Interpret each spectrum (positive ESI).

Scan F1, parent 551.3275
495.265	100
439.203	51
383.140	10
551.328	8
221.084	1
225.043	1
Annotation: Ion C34H48O4P+, likely [M+H]+ of C34H47O4P; structure open. (p = 0.75). tR 58.3 min.
Ranked candidates for C34H47O4P [M+H]+: 0.26 bis(2,4-ditert-butylphenyl) phenyl phosphate, CC(C)(C)c1ccc(OP(=O)(Oc2ccccc2)Oc2ccc(C(C)(C)C)cc2C(C)(C)C)c(C(C)(C)C)c1 | 0.03 CC(C)(C)c1ccc(OP(=O)(Oc2ccc(C(C)(C)C)cc2)Oc2ccc(C(C)(C)C)cc2C(C)(C)C)cc1 (in silico) | 0.71 something else
Peak assignments: 551.328 C34H48O4P+ (precursor) | 495.265 C30H40O4P+ | 439.203 C26H32O4P+ | 383.140 C22H24O4P+

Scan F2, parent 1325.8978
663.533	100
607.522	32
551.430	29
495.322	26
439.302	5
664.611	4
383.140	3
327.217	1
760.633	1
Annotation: Tentative composition C84H127O8P2+. This ion alone may not settle the call. Much of the strong signal is not assigned to this ion. tR 58.3 min.

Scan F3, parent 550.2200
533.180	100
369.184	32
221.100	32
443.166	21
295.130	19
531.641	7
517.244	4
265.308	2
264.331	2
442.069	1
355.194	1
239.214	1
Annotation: Reads as siloxane background ion. This scan alone may not settle the call. (p = 0.93). tR 58.4 min.

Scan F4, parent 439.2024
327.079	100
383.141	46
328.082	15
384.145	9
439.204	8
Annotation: Ion C26H32O4P+, likely [M+H]+ of C26H31O4P; structure open. (p = 0.78). tR 58.4 min.
Ranked candidates for C26H31O4P [M+H]+: 0.30 bis(4-tert-butylphenyl) phenyl phosphate, CC(C)(C)c1ccc(OP(=O)(Oc2ccccc2)Oc2ccc(C(C)(C)C)cc2)cc1 | 0.12 bis(2-tert-butylphenyl) phenyl phosphate, CC(C)(C)c1ccccc1OP(=O)(Oc1ccccc1)Oc1ccccc1C(C)(C)C | 0.03 (2,4-ditert-butylphenyl) diphenyl phosphate, CC(C)(C)c1ccc(OP(=O)(Oc2ccccc2)Oc2ccccc2)c(C(C)(C)C)c1 | 0.55 something else
Peak assignments: 439.204 C26H32O4P+ (precursor) | 383.141 C22H24O4P+ | 327.079 C18H16O4P+

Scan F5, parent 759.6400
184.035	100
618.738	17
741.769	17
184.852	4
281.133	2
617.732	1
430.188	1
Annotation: Probably SM 38:1;O2, C43H87N2O6P, as [M+H]+. This scan alone may not settle the call. (p = 0.71). tR 58.4 min.
Peak assignments: 184.035 C4H11NO5P+

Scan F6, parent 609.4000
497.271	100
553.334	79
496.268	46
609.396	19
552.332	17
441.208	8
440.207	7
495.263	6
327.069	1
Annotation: Tentative formulas, best first: C34H57O9+ (100% of fragment height). tR 58.5 min.

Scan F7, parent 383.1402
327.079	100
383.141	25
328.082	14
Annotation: Ion C22H24O4P+, likely [M+H]+ of C22H23O4P; structure open. This scan alone may not settle the call. (p = 0.92). tR 58.5 min.
Ranked candidates for C22H23O4P [M+H]+: 0.28 (2-tert-butylphenyl) diphenyl phosphate, CC(C)(C)c1ccccc1OP(=O)(Oc1ccccc1)Oc1ccccc1 | 0.20 (4-tert-butylphenyl) diphenyl phosphate, CC(C)(C)c1ccc(OP(=O)(Oc2ccccc2)Oc2ccccc2)cc1 | 0.52 something else
Peak assignments: 383.141 C22H24O4P+ (precursor) | 327.079 C18H16O4P+

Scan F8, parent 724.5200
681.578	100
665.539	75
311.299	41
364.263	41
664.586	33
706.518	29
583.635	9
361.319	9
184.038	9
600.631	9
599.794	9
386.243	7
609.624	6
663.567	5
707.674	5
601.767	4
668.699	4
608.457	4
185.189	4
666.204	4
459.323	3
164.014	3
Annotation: Tentative composition C39H76NNaO7P+. This ion alone may not settle the call. tR 58.5 min.

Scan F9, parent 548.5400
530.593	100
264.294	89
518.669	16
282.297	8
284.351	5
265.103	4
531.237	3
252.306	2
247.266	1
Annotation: The ion is C36H70NO2+. This scan alone may not settle the call. Much of the strong signal is not assigned to this ion. tR 58.5 min.

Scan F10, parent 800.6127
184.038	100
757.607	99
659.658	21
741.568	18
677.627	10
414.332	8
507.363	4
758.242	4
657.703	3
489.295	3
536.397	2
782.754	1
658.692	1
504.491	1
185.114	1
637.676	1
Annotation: Tentatively the lipid PE 40:2 (C45H86NO8P, [M+H]+). This scan alone may not settle the call. (p = 0.59). tR 58.6 min.
Peak assignments: 757.607 C44H86O7P+

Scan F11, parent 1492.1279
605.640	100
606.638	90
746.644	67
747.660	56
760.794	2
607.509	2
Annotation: Tentative composition C82H161N2O16P2+. This ion alone may not settle the call. Much of the strong signal is not assigned to this ion. tR 58.8 min.

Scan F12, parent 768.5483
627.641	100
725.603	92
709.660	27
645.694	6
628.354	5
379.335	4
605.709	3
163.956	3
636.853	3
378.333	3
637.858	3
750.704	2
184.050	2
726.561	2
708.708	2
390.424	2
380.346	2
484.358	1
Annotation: The ion is C41H80NNaO8P+. This scan alone may not settle the call. Much of the strong signal is not assigned to this ion. tR 59.0 min.

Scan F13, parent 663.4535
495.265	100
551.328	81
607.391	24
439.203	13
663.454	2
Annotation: Likely Tris(2,4-di-tert-butylphenyl)phosphate, CC(C)(C)c1ccc(OP(=O)(Oc2ccc(C(C)(C)C)cc2C(C)(C)C)Oc2ccc(C(C)(C)C)cc2C(C)(C)C)c(C(C)(C)C)c1 or a close isomer (C42H63O4P, [M+H]+). Class: Organic phosphoric acids and derivatives. (p = 0.75). tR 59.2 min.
Ranked candidates for C42H63O4P [M+H]+: 0.40 Tris(2,4-di-tert-butylphenyl)phosphate, CC(C)(C)c1ccc(OP(=O)(Oc2ccc(C(C)(C)C)cc2C(C)(C)C)Oc2ccc(C(C)(C)C)cc2C(C)(C)C)c(C(C)(C)C)c1 | 0.04 tris(3,5-ditert-butylphenyl) phosphate, CC(C)(C)c1cc(OP(=O)(Oc2cc(C(C)(C)C)cc(C(C)(C)C)c2)Oc2cc(C(C)(C)C)cc(C(C)(C)C)c2)cc(C(C)(C)C)c1 | 0.56 something else
Peak assignments: 663.454 C42H64O4P+ (precursor) | 607.391 C38H56O4P+ | 551.328 C34H48O4P+ | 495.265 C30H40O4P+ | 439.203 C26H32O4P+

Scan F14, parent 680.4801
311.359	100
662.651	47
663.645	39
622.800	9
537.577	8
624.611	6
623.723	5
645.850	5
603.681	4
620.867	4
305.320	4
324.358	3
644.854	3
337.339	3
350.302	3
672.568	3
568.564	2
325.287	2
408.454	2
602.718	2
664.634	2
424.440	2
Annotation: Tentative composition C42H67NO4P+. This ion alone may not settle the call. Much of the strong signal is not assigned to this ion. tR 59.3 min.

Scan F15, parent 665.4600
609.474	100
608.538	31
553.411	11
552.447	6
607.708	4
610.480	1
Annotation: Tentative composition C42H64O4P+. The selected precursor is its M+2 isotope peak. tR 59.3 min.

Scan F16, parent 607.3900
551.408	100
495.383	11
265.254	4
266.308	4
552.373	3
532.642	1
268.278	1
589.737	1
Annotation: Tentative composition C38H56O4P+. This scan alone may not settle the call. tR 59.3 min.

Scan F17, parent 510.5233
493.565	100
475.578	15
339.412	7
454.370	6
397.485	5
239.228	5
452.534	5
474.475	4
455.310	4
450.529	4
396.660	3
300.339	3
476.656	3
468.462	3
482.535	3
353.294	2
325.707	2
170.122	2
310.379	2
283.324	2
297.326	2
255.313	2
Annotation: Tentative composition C33H68NO2+. This scan alone may not settle the call. tR 59.4 min.

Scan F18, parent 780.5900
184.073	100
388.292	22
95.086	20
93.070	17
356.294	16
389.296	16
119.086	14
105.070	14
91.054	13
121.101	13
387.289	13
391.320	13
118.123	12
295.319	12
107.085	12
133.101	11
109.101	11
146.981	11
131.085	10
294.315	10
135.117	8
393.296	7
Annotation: Ion C45H83NO7P+, likely [M+H]+ of C45H82NO7P; structure open. Class: Glycerophospholipids. (p = 0.85). tR 59.4 min.
Peak assignments: 391.320 C25H43O3+ | 387.289 C25H39O3+ | 356.294 C24H38NO+ | 294.315 C20H40N+ | 184.073 C5H15NO4P+ | 135.117 C10H15+ | 133.101 C10H13+ | 131.085 C10H11+ | 121.101 C9H13+ | 119.086 C9H11+ | 118.123 C6H16NO+ | 109.101 C8H13+ | 107.085 C8H11+ | 105.070 C8H9+ | 95.086 C7H11+ | 93.070 C7H9+ | 91.054 C7H7+

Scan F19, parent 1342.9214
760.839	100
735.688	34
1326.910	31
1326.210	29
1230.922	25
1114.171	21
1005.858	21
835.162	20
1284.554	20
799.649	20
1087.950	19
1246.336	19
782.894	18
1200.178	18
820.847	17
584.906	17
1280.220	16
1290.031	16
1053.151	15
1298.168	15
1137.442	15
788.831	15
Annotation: Tentative composition C84H130NO8P2+. This ion alone may not settle the call. Much of the strong signal is not assigned to this ion. tR 59.6 min.

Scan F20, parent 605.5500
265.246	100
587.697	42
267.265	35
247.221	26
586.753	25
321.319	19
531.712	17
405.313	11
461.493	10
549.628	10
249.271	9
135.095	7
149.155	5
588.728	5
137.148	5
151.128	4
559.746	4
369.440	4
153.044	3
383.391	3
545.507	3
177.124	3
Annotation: The ion is C39H73O4+. This scan alone may not settle the call. tR 59.7 min.

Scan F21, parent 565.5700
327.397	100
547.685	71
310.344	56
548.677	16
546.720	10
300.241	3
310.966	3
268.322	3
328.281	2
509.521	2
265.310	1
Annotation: The ion is C36H73N2O2+. This scan alone may not settle the call. tR 60.0 min.

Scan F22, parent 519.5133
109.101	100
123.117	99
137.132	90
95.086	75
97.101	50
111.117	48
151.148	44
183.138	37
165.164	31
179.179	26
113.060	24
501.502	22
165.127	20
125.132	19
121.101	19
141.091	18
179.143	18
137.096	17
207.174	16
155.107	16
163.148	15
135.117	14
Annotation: Ion C35H67O2+, likely [M+H]+ of C35H66O2; structure open. (p = 0.81). tR 60.1 min.
Ranked candidates for C35H66O2 [M+H]+: 0.12 CCCCCCCCCCCCCCCCCCCCCCCCCCCCCCC1=CC(C)OC1=O (in silico) | 0.88 something else
Peak assignments: 501.502 C35H65O+ | 207.174 C14H23O+ | 183.138 C11H19O2+ | 179.179 C13H23+ | 179.143 C12H19O+ | 165.164 C12H21+ | 165.127 C11H17O+ | 163.148 C12H19+ | 155.107 C9H15O2+ | 151.148 C11H19+ | 141.091 C8H13O2+ | 137.132 C10H17+ | 137.096 C9H13O+ | 135.117 C10H15+ | 125.132 C9H17+ | 123.117 C9H15+ | 121.101 C9H13+ | 113.060 C6H9O2+ | 111.117 C8H15+ | 109.101 C8H13+ | 97.101 C7H13+ | 95.086 C7H11+

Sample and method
Organism: Homo sapiens
Acquired on: LTQ Orbitrap Velos
Material: primary lung fibroblasts
Method: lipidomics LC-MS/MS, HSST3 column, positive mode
Treatment: icMERS-CoV infection
Time: 12 h
Dataset: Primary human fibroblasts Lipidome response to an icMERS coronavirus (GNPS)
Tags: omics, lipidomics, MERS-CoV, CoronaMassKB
